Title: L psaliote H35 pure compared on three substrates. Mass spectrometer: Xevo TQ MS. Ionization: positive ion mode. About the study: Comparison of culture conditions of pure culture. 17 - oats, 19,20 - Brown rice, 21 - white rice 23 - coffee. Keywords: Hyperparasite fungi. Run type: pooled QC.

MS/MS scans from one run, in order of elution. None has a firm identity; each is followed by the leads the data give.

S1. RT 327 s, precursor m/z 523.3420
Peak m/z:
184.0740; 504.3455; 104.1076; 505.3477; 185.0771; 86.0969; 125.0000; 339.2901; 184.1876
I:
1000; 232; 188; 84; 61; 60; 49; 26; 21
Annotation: Small ions: 104.1076 C5H14NO+, 86.0969 C5H12N+. Possible markers: 104.1076 (choline). Formula: undetermined. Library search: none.

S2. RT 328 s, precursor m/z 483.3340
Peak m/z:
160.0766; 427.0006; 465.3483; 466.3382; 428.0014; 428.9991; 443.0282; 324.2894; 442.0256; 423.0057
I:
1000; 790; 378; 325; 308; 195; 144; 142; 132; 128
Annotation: Best ion formula, uncertain: C28H43N4O3+.

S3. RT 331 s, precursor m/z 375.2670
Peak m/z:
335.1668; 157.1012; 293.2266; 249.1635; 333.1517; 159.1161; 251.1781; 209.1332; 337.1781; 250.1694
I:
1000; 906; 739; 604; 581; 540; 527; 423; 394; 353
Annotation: Small ions: 157.1012 C12H13+. Formula: undetermined. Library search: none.

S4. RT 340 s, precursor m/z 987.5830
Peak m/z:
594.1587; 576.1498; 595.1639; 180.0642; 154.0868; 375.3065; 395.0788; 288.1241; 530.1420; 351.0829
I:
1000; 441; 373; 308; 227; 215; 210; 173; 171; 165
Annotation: Small ions: 154.0868 C8H12NO2+. Formula: undetermined. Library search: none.

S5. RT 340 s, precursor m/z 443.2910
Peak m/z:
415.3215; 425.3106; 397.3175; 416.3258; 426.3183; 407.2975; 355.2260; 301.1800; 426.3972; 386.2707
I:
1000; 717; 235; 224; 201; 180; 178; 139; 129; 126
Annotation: Formula: undetermined. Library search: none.

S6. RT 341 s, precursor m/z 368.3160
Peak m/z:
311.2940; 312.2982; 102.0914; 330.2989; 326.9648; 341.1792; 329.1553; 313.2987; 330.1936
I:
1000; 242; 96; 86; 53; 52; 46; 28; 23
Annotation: Tentative formulas, best first: C22H42NO3+ (score 0.56, explains 48%). If right, neutral C22H41NO3, [M+H]+. Under C22H42NO3+: main product ions: 311.2940 C20H39O2+, 102.0914 C5H12NO+. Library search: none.

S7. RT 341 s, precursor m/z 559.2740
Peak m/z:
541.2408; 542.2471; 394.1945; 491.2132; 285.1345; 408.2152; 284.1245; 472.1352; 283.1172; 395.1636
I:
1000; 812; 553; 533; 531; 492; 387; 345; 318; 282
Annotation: Neutral losses: NH3 to 542.2471. Tentative formulas, best first: C26H40N4NaO8+ (score 0.11, explains 75%). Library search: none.

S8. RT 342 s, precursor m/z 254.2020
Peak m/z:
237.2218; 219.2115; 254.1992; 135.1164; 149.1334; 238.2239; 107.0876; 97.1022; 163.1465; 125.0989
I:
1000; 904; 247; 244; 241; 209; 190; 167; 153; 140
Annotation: Formula: undetermined. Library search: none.

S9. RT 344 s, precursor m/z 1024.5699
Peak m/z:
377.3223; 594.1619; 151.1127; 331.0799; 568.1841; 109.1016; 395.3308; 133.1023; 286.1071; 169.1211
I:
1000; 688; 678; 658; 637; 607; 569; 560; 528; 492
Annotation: Small ions: 151.1127 C10H15O+, 109.1016 C8H13+. Formula: undetermined. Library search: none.

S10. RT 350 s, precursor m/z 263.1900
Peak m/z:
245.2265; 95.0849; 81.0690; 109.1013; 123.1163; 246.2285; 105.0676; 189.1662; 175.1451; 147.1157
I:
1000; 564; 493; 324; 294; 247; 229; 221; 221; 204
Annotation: Formula: undetermined. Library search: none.

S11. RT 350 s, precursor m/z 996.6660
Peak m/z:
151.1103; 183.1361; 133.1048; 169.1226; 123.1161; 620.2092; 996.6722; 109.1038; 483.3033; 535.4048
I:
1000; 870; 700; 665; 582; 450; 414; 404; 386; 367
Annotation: Small ions: 169.1226 C10H17O2+. Formula: undetermined. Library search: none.

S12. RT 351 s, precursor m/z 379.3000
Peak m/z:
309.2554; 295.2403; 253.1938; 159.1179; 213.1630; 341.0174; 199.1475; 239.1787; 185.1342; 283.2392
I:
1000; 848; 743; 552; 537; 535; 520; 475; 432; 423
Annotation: Small ions: 159.1179 C12H15+. Formula: undetermined. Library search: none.

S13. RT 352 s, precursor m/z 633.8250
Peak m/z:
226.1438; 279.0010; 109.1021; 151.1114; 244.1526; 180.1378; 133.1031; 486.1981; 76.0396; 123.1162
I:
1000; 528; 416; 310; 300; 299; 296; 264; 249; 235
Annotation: Small ions: 109.1021 C8H13+, 76.0396 C2H6NO2+. Formula: undetermined. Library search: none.

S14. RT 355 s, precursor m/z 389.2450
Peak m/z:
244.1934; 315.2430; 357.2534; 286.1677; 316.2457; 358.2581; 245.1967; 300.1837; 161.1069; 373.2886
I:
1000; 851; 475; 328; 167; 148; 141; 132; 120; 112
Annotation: Small ions: 161.1069 C10H13N2+. Tentative formulas, best first: C22H33N2O4+ (score 0.27, explains 72%). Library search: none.

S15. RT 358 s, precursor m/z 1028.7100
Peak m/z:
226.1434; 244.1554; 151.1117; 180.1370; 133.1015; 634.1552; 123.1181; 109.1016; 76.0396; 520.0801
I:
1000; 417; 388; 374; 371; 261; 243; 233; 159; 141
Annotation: Small ions: 133.1015 C10H13+, 109.1016 C8H13+, 76.0396 C2H6NO2+. Formula: undetermined. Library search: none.

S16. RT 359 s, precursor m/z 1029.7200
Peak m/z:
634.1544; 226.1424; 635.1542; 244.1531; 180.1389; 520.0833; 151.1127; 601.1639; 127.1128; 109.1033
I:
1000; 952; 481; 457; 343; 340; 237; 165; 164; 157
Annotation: Small ions: 151.1127 C10H15O+. Formula: undetermined. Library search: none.

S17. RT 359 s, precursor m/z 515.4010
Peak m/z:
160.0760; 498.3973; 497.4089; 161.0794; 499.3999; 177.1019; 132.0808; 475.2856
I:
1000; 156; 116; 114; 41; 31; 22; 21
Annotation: Tentative formulas, best first: C35H51N2O+ (score 0.31, explains 55%). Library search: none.

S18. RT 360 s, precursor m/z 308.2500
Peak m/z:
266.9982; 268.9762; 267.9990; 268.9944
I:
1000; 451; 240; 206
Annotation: Reads as siloxane background ion.

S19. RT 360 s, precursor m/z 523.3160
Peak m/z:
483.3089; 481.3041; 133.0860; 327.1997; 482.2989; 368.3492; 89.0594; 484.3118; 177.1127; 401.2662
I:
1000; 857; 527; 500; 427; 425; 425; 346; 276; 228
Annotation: Neutral losses: C2H2O to 481.3041. Small ions: 133.0860 C6H13O3+, 89.0594 C4H9O2+. Possible markers: 133.0860 (polyethylene glycol unit), 89.0594 (polyethylene glycol unit). Formula: undetermined. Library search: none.

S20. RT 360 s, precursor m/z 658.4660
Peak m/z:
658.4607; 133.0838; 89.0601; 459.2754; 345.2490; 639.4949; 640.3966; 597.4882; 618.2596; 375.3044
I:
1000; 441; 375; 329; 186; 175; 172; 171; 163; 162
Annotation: Small ions: 89.0601 C4H9O2+. Possible markers: 89.0601 (polyethylene glycol unit). Formula: undetermined. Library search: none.

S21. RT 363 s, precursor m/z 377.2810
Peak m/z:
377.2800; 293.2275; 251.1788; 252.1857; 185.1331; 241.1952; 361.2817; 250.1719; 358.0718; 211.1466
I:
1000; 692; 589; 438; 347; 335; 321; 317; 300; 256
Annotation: Best ion formula, uncertain: C22H37N2O3+.

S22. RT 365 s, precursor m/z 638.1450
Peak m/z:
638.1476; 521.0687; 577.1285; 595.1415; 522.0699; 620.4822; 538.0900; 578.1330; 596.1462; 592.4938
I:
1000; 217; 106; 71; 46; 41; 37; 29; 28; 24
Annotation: Formula: undetermined. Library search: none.

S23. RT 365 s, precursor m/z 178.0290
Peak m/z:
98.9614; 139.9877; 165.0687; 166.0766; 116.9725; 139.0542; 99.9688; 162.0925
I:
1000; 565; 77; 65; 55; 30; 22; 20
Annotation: Reads as inorganic or metal-containing ion.

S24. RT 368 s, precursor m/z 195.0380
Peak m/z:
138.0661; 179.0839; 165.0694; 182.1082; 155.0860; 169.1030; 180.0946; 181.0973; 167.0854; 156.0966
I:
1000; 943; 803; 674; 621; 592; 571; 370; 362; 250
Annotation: Formula: undetermined. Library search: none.

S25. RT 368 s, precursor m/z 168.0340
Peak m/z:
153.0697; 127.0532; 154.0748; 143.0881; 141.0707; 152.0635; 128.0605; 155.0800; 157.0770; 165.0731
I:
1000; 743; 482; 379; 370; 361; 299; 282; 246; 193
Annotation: Formula: undetermined. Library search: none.

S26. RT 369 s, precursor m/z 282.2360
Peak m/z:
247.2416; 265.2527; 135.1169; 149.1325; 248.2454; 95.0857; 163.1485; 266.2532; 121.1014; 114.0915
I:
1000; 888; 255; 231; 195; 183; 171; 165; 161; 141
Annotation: Formula: undetermined. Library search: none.

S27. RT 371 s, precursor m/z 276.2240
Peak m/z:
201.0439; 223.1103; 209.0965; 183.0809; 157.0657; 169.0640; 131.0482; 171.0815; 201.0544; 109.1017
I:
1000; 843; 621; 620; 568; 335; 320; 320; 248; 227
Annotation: Formula: undetermined. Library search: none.

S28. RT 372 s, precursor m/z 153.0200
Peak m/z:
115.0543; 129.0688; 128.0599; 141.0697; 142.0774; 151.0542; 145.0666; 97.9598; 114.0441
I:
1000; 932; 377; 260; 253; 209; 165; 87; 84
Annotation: Formula: undetermined. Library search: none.

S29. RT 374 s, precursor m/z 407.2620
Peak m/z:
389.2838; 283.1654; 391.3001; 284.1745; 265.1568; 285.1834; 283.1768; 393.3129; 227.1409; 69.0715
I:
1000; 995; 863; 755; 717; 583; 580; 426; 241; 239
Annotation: Formula: undetermined. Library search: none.

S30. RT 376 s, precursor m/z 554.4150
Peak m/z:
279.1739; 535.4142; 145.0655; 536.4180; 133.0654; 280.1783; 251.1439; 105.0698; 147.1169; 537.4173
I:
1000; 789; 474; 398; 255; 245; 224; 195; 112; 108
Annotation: Small ions: 147.1169 C11H15+, 105.0698 C8H9+. Formula: undetermined. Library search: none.

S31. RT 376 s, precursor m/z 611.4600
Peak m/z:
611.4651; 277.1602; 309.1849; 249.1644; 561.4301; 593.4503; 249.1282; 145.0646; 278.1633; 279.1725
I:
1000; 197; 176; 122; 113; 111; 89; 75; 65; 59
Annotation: Neutral losses: H2O to 593.4503. Formula: undetermined. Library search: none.

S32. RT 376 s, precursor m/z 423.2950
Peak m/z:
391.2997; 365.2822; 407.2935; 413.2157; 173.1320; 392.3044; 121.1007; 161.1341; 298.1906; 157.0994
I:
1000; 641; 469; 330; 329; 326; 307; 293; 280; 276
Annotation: Small ions: 173.1320 C13H17+, 121.1007 C9H13+. Formula: undetermined. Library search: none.

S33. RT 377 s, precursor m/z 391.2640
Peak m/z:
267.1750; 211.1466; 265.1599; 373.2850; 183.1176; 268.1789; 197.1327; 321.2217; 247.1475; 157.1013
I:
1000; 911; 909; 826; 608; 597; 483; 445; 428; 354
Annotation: Best ion formula, uncertain: C27H35O2+.

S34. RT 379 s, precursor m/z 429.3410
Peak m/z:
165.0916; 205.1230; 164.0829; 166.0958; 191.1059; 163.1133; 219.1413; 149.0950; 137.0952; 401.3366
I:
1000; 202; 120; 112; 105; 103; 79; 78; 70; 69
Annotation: Tentative formulas, best first: C25H49O3S+ (score 0.23, explains 39%). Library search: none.
